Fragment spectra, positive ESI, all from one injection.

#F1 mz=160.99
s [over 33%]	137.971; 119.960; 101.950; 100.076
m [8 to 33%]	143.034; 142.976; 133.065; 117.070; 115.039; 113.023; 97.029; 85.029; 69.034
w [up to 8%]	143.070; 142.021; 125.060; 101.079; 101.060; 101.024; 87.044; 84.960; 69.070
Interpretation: Probably not a sample metabolite as such: calcium adduct ion, CaC5H6O2Na+. tR 321 s.

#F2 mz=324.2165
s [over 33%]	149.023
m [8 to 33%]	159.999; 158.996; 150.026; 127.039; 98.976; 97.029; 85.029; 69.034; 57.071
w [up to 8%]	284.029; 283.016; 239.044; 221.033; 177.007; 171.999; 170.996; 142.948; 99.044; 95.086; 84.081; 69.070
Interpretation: Low-mass fragments fit 127.039 C6H7O3+, 99.044 C5H7O2+, 97.029 C5H5O2+, 95.086 C7H11+. No formula scored well. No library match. tR 322 s.

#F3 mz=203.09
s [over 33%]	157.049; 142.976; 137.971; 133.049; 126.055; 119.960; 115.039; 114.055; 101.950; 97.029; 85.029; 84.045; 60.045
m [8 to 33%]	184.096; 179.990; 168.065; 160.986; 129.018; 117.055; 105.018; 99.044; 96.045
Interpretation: Low-mass fragments fit 157.049 C7H9O4+, 133.049 C5H9O4+, 126.055 C6H8NO2+, 85.029 C4H5O2+, 84.045 C4H6NO+. Often a marker: 84.045 (glutamate or glutamine fragment); isomers are possible. No formula scored well. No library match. tR 323 s.

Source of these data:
Sample origin: Aspergillus wentii
MS platform: Q Exactive
Project: FAC-MS A terreus
Repository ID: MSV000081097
